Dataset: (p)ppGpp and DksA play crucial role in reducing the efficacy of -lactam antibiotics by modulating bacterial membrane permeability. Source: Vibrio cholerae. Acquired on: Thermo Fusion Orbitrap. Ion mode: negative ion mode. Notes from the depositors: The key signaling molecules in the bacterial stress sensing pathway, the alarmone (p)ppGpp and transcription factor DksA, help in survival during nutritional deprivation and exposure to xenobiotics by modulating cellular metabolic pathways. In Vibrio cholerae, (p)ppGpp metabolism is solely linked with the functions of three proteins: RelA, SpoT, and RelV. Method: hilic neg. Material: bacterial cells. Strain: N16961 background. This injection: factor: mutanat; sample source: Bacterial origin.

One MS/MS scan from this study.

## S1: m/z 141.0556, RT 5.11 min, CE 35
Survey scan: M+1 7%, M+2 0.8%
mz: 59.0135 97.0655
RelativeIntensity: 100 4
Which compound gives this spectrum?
C7H9O3-; most likely C7H10O3 as [M-H]-. No structure assigned.
Assigned peaks: 59.0135 C2H3O2-; 97.0655 C6H9O-
